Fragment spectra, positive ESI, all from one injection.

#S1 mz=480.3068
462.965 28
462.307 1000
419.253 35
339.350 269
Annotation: Ion formula probably C23H47NO7P+. Some main peaks are unassigned, so the spectrum may be mixed. It comes off at 480 s.

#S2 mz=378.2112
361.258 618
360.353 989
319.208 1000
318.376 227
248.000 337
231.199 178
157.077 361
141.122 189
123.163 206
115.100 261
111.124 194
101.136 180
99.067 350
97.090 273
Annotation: Ion formula probably C17H32NO8+. A better scan would help confirm this. It comes off at 498 s.

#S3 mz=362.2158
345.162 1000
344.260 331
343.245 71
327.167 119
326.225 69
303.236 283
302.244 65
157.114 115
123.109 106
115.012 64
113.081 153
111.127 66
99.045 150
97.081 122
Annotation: Composition C17H32NO7+; not identified further. A better scan would help confirm this. It comes off at 502 s.

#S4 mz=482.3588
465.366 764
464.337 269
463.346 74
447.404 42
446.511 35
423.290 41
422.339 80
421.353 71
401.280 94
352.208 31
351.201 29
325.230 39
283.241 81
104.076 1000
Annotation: Composition C24H53NO6P+; not identified further. A better scan would help confirm this. It comes off at 505 s.

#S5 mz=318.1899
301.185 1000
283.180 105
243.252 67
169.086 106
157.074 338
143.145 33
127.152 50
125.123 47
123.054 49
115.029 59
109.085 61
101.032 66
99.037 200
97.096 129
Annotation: Composition C15H28NO6+; not identified further. A better scan would help confirm this. Some main peaks are unassigned, so the spectrum may be mixed. It comes off at 506 s.

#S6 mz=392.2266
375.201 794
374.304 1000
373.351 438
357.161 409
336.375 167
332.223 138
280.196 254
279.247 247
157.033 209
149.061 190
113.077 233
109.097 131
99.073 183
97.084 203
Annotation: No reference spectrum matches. No formula scored well. Mass differences fit NH3 to 375.201. It comes off at 512 s.

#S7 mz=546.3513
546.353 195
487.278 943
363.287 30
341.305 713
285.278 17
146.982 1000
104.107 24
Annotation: Probably LPC 18:0, C26H54NO7P, as [M+Na]+. Estimated probability 0.74. It comes off at 528 s.
Peak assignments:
- 146.982 C2H5NaO4P+
- 341.305 C21H41O3+
- 487.278 C23H45NaO7P+
- 546.353 C26H54NNaO7P+ precursor

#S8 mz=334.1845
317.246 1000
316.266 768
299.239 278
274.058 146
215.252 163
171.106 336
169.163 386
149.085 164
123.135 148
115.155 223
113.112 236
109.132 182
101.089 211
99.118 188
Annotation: Composition C15H28NO7+; not identified further. A better scan would help confirm this. It comes off at 533 s.

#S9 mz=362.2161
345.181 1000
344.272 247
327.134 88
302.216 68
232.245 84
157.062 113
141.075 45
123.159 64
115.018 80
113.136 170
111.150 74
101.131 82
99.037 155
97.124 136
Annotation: Composition C17H32NO7+; not identified further. A better scan would help confirm this. It comes off at 534 s.

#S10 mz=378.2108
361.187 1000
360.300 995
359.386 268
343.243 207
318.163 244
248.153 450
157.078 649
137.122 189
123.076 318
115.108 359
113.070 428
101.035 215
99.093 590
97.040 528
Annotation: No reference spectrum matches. No formula scored well. Small ions: 113.070 C5H9N2O+, 101.035 C3H5N2O2+. It comes off at 541 s.

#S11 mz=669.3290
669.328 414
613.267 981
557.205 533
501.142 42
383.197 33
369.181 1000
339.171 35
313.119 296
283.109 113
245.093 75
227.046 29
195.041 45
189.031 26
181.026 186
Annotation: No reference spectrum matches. Ranked ion formulas (unconfirmed): C41H46N2NaO5+, score 0.13. Mass differences fit C4H8 to 613.267. It comes off at 541 s.

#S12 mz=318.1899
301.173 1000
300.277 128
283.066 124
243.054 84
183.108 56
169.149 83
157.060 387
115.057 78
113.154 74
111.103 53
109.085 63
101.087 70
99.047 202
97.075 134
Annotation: Composition C15H28NO6+; not identified further. A better scan would help confirm this. Some main peaks are unassigned, so the spectrum may be mixed. It comes off at 545 s.

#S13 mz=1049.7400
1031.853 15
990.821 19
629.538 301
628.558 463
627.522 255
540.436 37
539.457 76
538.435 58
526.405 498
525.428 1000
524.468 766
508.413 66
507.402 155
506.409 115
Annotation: Ion formula probably C52H109N2O14P2+. The selected precursor is its M+2 isotope peak. It comes off at 553 s.

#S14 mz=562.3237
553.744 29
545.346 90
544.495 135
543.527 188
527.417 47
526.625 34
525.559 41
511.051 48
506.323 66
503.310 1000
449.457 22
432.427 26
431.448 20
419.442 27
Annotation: Composition C26H54KNO7P+; not identified further. A better scan would help confirm this. It comes off at 556 s.

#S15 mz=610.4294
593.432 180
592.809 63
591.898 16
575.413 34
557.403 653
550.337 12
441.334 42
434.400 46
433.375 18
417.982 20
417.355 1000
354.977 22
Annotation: Likely formula C34H56O8 ([M+NH4]+, ion C34H60NO8+). Likely class: Prenol lipids. A better scan would help confirm this. Estimated probability 0.93. It comes off at 569 s.
Peak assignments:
- 417.355 C24H49O5+
- 434.400 C28H52NO2+
- 557.403 C31H57O8+
Structure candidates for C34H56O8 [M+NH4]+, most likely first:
- Cc1c(OC2OC(C(=O)O)C(O)C(O)C2O)cc2c(c1C)OC(C)(CCCC(C)CCCC(C)CCCC(C)C)CC2 (in silico) (0.16)
- Cc1cc(OC2OC(C(=O)O)C(O)C(O)C2O)c(C)c2c1OC(C)(CCCC(C)CCCC(C)CCCC(C)C)CC2 (in silico) (0.03)
- none of these (0.81)

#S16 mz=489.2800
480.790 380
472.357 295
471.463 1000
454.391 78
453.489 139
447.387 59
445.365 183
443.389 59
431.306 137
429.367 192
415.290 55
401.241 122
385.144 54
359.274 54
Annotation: Ion formula probably C26H42NaO7+. A better scan would help confirm this. It comes off at 571 s.

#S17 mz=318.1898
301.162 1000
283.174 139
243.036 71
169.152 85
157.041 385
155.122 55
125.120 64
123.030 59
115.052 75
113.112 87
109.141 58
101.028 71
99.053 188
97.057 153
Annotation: Ion formula probably C15H28NO6+. A better scan would help confirm this. It comes off at 578 s.

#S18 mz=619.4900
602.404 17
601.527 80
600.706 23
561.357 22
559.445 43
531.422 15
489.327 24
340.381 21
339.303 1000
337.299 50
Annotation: Ion formula probably C36H68NaO6+. A better scan would help confirm this. Estimated probability 0.71. It comes off at 581 s.

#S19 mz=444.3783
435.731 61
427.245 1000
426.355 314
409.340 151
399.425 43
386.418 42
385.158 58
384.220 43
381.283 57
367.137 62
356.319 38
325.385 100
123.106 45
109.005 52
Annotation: Reads as siloxane background ion. A better scan would help confirm this. Estimated probability 0.93. It comes off at 595 s.

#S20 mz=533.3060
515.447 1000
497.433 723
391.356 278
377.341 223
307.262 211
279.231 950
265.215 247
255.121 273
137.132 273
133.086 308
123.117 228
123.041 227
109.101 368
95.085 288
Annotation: Ion formula probably C30H45O8+. A better scan would help confirm this. Estimated probability 0.55. It comes off at 597 s.
Peak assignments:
- 95.085 C7H11+
- 109.101 C8H13+
- 123.117 C9H15+
- 137.132 C10H17+
- 265.215 C17H29O2+
- 279.231 C18H31O2+
- 307.262 C20H35O2+

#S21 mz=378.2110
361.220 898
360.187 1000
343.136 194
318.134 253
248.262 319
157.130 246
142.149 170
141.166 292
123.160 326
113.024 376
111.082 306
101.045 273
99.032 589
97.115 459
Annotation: Ion formula probably C17H32NO8+. A better scan would help confirm this. It comes off at 600 s.

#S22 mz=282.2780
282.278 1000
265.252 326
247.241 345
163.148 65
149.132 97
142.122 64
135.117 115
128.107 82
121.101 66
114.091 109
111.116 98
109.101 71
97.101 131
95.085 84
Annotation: A weak lead: FA 18:1 amide, C18H35NO, [M+H]+. Estimated probability 0.50. It comes off at 600 s.
Peak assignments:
- 95.085 C7H11+
- 97.101 C7H13+
- 109.101 C8H13+
- 111.116 C8H15+
- 114.091 C6H12NO+
- 121.101 C9H13+
- 128.107 C7H14NO+
- 135.117 C10H15+
- 142.122 C8H16NO+
- 149.132 C11H17+
- 247.241 C18H31+
- 265.252 C18H33O+
- 282.278 C18H36NO+ precursor

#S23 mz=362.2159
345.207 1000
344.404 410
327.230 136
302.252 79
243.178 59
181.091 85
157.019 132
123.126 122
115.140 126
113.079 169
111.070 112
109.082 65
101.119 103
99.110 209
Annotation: Composition C17H32NO7+; not identified further. A better scan would help confirm this. It comes off at 602 s.

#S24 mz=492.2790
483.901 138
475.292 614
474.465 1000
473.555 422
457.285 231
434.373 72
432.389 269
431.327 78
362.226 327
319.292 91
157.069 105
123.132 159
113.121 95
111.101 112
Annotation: Composition C23H42NO10+; not identified further. A better scan would help confirm this. It comes off at 605 s.

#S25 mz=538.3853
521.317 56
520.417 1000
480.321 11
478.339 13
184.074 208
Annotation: Composition C27H57NO7P+; not identified further. A better scan would help confirm this. Some main peaks are unassigned, so the spectrum may be mixed. It comes off at 611 s.

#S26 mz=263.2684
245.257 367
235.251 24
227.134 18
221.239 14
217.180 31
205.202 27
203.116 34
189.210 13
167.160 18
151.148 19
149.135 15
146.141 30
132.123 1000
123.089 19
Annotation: Ion formula probably C14H35N2O2+. A better scan would help confirm this. Some main peaks are unassigned, so the spectrum may be mixed. It comes off at 614 s.

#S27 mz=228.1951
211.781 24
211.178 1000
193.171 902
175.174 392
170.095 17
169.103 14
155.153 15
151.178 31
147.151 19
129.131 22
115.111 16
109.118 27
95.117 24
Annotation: Ion formula probably C13H26NO2+. A better scan would help confirm this. Some main peaks are unassigned, so the spectrum may be mixed. It comes off at 624 s.

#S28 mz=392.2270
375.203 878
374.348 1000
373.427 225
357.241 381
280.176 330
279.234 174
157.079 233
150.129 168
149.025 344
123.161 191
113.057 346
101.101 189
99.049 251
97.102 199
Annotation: Ion formula probably C18H34NO8+. A better scan would help confirm this. It comes off at 626 s.

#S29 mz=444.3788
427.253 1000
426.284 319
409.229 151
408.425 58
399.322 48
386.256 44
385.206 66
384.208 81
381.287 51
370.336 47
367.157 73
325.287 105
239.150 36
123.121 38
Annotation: Reads as siloxane background ion. A better scan would help confirm this. Estimated probability 0.93. It comes off at 629 s.

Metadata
Sample origin: Homo sapiens
Acquired on: LTQ Velos ETD
Method: LC-MS/MS lipidomics, positive mode
Material: blood plasma
Title: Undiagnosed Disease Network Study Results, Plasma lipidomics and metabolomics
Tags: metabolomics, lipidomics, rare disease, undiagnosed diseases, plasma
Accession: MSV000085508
